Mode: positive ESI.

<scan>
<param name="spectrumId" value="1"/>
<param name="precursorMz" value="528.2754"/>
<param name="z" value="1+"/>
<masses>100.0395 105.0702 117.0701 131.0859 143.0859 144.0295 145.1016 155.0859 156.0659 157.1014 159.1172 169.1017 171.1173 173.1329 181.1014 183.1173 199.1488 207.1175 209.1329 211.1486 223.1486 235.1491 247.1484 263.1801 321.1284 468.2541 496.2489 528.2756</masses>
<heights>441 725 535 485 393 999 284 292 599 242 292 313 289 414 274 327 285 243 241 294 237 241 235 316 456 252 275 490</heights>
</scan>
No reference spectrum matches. Tentative formulas, best first: C33H38NO5+ 0.48. Mass differences fit CH4O to 496.2489, C2H4O2 to 468.2541. Fragments with one fitting formula: 173.1329 C13H17+, 171.1173 C13H15+, 169.1017 C13H13+, 159.1172 C12H15+, 157.1014 C12H13+, 156.0659 C7H10NO3+, 155.0859 C12H11+, 145.1016 C11H13+, 144.0295 C5H6NO4+, 143.0859 C11H11+, 131.0859 C10H11+, 117.0701 C9H9+, 105.0702 C8H9+, 100.0395 C4H6NO2+. RT = 446 s

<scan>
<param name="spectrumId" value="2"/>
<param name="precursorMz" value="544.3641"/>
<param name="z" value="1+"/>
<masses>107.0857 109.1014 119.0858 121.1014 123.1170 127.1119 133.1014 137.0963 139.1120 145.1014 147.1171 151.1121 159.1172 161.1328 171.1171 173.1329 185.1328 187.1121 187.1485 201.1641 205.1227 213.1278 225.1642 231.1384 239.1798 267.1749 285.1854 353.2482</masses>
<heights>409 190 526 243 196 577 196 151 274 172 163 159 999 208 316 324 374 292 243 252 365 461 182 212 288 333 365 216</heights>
<ann>"C8H11+" "C8H13+" "C9H11+" "C9H13+" "C9H15+" "C8H15O+" "C10H13+" "C9H13O+" "C9H15O+" "C11H13+" "C11H15+" "C10H15O+" "C12H15+" "C12H17+" "C13H15+" "C13H17+" "C14H17+" "C13H15O+" "C14H19+" "C15H21+" "C13H17O2+" "C15H17O+" "C17H21+" "C15H19O2+" "C18H23+" "C19H23O+" "C19H25O2+" "C24H33O2+ (C8H17NO4 lost)"</ann>
</scan>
Likely formula C32H46O6 ([M+NH4]+, ion C32H50NO6+). Estimated probability 0.85. RT = 448 s.
Candidates for C32H46O6 [M+NH4]+, with the chance of each: leptomycin A, CC(C=CC1OC(=O)C=CC1C)=CC(C)CC=CC(C)=CC(C)C(=O)C(C)C(O)C(C)CC(C)=CC(=O)O (12%) | CCC(C=CC1CC=CC(=O)O1)=CC(C)CC=CC(C)=CC(C)C(=O)C(C)C(O)C(C)CC(C)=CC(=O)O (6%) | other (82%)

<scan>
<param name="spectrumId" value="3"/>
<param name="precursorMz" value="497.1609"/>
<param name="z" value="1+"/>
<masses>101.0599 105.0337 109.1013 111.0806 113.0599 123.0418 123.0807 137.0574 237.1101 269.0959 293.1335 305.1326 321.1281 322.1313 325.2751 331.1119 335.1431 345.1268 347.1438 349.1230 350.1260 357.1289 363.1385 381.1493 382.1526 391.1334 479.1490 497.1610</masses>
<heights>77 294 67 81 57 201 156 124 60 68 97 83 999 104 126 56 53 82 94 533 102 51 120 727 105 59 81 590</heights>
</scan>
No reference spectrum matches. Tentative formulas, best first: C25H30NaO7S+ 0.52. Top candidate: [M+Na]+ of C25H30O7S. Under C25H30NaO7S+: fragment formulas: 479.1490 C25H28NaO6S+, 391.1334 C22H24NaO3S+, 381.1493 C21H26NaO3S+, 363.1385 C21H24NaO2S+, 349.1230 C20H22NaO2S+, 347.1438 C21H24NaOS+, 335.1431 C20H24NaOS+, 331.1119 C20H20NaOS+, 237.1101 C11H18NaO4+, 137.0574 C6H10NaO2+, 113.0599 C6H9O2+, 111.0806 C7H11O+, 109.1013 C8H13+, 105.0337 C7H5O+, 101.0599 C5H9O2+. Mass differences fit C6H8O6 to 321.1281. RT = 443 s

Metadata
Species: Streptomyces sp.
Instrument: Q Exactive
Time: 14 days
Method: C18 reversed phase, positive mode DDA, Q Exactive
Medium: ISP-2 agar
Material: culture extract
Extract: methanol
Dataset: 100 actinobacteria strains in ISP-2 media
